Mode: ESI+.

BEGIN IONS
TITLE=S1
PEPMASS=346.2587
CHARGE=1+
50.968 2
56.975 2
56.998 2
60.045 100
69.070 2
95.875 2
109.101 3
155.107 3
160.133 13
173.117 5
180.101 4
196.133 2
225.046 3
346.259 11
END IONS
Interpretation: Ion formula probably C18H36NO5+. A better scan would help confirm this. Estimated probability 0.70. It comes off at 228 s.
Peaks: 346.259 precursor; 180.101 C10H14NO2+ (loss of C8H22O3); 173.117 C9H17O3+ (loss of C9H19NO2); 160.133 C8H18NO2+ (loss of C10H18O3); 60.045 C2H6NO+

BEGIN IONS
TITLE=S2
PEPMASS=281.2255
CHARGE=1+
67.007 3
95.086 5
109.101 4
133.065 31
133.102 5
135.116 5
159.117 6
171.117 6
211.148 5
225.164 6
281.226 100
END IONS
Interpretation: Ion formula probably C21H29+. A better scan would help confirm this. It comes off at 249 s.

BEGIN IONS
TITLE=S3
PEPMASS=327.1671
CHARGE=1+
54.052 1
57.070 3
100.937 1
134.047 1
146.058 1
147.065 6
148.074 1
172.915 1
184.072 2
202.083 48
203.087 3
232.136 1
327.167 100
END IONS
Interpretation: Ion formula probably C17H24N2NaO3+. Estimated probability 0.69. It comes off at 235 s.
Peaks: 327.167 precursor; 202.083 C10H13NNaO2+ (loss of C7H11NO); 57.070 C4H9+

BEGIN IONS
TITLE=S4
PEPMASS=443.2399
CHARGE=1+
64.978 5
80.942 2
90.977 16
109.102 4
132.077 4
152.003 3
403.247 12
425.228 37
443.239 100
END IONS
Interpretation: The ion is C24H36NaO6+. A better scan would help confirm this. Estimated probability 0.94. It comes off at 238 s.
Peaks: 443.239 precursor; 425.228 C24H34NaO5+ (loss of H2O); 403.247 C24H35O5+ (loss of HNaO); 109.102 C8H13+

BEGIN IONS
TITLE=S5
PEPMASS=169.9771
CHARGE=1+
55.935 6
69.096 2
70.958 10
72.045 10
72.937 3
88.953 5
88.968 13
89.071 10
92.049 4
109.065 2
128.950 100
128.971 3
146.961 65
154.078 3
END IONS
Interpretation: Likely inorganic or metal-containing ion. Estimated probability 0.80. It comes off at 245 s.

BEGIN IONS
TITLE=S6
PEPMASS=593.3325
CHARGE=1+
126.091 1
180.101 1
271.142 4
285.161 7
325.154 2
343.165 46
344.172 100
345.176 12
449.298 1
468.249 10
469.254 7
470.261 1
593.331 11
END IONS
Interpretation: Likely formula C33H44N4O6 ([M+H]+, ion C33H45N4O6+). Likely class: Tetrapyrroles and derivatives. Estimated probability 0.74. It comes off at 230 s.
Chance of each structure for C33H44N4O6 [M+H]+: CCC1=C(C)C(Cc2[nH]c(C=C3N=C(CC4NC(=O)C(C)C4CC)C(C)=C3CCC(=O)O)c(CCC(=O)O)c2C)NC1=O (in silico): 0.16; none of these: 0.84
Peaks: 593.331 precursor; 468.249 C26H34N3O5+ (loss of C7H11NO); 344.172 C19H24N2O4+•; 343.165 C19H23N2O4+

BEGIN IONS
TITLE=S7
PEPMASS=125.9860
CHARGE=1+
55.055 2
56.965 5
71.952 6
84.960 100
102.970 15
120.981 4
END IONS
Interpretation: Reads as calcium adduct ion (CaC3H4NO2+). Estimated probability 0.65. It comes off at 250 s.

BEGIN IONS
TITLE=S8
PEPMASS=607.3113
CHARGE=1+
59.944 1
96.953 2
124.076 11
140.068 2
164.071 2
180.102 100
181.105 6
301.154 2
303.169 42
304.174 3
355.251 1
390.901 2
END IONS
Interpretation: Ion formula probably C33H43N4O7+. Likely class: Tetrapyrroles and derivatives. Estimated probability 0.89. It comes off at 245 s.
Peaks: 303.169 C17H23N2O3+; 180.102 C10H14NO2+; 124.076 C7H10NO+

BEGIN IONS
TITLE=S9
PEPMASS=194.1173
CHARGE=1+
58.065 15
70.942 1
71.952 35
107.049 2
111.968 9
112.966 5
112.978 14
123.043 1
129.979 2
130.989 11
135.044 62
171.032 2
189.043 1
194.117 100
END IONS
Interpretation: Likely formula C11H16NO2 ([M]+, ion C11H16NO2+). Estimated probability 0.81. It comes off at 223 s.
Chance of each structure for C11H16NO2 [M]+: (4-carboxyphenyl)methyl-trimethylazanium, C[N+](C)(C)Cc1ccc(C(=O)O)cc1: 0.48; (3-carboxyphenyl)methyl-trimethylazanium, C[N+](C)(C)Cc1cccc(C(=O)O)c1: 0.03; none of these: 0.49
Peaks: 194.117 precursor; 135.044 C8H7O2+ (loss of C3H9N); 58.065 C3H8N+ (loss of C8H8O2)

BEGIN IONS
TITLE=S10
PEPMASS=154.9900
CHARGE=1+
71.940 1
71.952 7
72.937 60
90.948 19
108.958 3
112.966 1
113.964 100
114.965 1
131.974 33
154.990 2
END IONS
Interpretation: Likely inorganic or metal-containing ion. Estimated probability 0.80. It comes off at 222 s.

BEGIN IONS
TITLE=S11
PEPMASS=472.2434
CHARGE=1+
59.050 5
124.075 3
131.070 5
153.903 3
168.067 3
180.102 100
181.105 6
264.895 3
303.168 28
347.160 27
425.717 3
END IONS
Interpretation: Ion formula probably C25H34N3O6+. This ion alone may not settle the call. Estimated probability 0.62. It comes off at 226 s.
Peaks: 347.160 C18H23N2O5+ (loss of C7H11NO); 180.102 C10H14NO2+; 131.070 C6H11O3+; 59.050 C3H7O+

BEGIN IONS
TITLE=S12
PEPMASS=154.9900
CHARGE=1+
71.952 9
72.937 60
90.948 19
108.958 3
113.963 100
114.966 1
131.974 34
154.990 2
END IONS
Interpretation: Likely inorganic or metal-containing ion. Estimated probability 0.80. It comes off at 244 s.

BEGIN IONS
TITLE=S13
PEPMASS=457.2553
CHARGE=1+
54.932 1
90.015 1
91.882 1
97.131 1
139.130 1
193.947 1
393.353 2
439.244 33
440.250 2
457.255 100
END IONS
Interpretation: The ion is C25H38NaO6+. A better scan would help confirm this. Estimated probability 0.93. It comes off at 251 s.
Peaks: 457.255 precursor; 439.244 C25H36NaO5+ (loss of H2O)

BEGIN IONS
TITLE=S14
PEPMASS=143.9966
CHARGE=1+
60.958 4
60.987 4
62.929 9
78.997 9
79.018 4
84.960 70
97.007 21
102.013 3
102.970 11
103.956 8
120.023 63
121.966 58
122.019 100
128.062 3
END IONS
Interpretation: Likely inorganic or metal-containing ion. A better scan would help confirm this. Estimated probability 0.78. It comes off at 227 s.

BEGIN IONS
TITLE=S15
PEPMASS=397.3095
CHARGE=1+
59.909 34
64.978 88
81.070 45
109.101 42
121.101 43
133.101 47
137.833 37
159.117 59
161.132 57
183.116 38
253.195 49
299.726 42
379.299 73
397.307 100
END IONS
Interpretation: Ion formula probably C27H41O2+. Estimated probability 0.81. It comes off at 237 s.
Chance of each structure: Spirosta-3,5-diene, CC1CCC2(OC1)OC1CC3C4CC=C5C=CCCC5(C)C4CCC3(C)C1C2C as [M+H]+: 0.08; C=C1CCC(O)CC1=CC=C1CCCC2(C)C(C(C)CC=CC(C)(C)O)=CCC12 as [M+H]+: 0.06; 16-Dehydroepicalcitriol, C=C1C(=CC=C2CCCC3(C)C(C(C)CCCC(C)(C)O)=CCC23)CC(O)CC1O as [M+H-H2O]+: 0.06; none of these: 0.80
Peaks: 397.307 precursor; 379.299 C27H39O+ (loss of H2O); 253.195 C19H25+ (loss of C8H16O2); 183.116 C14H15+; 161.132 C12H17+; 159.117 C12H15+; 133.101 C10H13+; 121.101 C9H13+; 109.101 C8H13+; 81.070 C6H9+

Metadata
Organism or sample type: Rattus norvegicus
Acquired on: Q Exactive
Study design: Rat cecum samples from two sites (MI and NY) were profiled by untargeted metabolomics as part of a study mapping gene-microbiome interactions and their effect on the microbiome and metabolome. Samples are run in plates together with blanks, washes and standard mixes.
Sample: extract: 50% MeOH; material: cecum; method: C18 reverse phase, positive mode, Q Exactive; setting: site NY
Project: CMI - SEED - Cecum Metabolomics
